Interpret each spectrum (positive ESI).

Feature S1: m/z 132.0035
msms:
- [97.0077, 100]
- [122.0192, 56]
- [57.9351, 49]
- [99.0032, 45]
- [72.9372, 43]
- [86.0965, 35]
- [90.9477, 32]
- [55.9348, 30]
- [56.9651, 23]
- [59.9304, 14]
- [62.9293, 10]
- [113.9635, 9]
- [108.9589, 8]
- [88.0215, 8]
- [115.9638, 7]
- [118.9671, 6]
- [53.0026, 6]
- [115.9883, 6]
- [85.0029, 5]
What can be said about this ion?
Reads as inorganic or metal-containing ion. This scan alone may not settle the call. Retention time: 9.1 min.

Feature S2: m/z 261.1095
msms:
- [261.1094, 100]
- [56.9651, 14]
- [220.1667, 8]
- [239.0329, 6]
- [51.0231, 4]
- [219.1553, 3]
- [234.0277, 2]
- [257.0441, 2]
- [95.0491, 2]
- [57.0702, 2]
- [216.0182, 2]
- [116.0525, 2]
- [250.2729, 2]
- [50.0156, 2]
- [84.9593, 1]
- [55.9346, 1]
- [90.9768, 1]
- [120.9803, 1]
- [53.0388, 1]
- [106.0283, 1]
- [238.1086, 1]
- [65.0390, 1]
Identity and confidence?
The ion is C13H18NaO4+. Another ion of the same compound would help confirm this. Retention time: 9.1 min.

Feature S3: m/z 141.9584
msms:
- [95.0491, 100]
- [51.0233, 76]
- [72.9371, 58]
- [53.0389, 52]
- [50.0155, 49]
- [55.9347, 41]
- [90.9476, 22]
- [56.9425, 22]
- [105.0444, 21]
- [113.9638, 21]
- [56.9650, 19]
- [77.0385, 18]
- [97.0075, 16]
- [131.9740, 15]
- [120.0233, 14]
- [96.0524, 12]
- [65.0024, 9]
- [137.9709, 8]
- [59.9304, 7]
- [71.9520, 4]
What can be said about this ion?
Reads as iron adduct ion (FeC3H4NO2+). Retention time: 9.1 min.

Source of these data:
Organism: Homo sapiens
MS platform: Q Exactive
Material: plasma
Clinical group: first episode psychosis
Title: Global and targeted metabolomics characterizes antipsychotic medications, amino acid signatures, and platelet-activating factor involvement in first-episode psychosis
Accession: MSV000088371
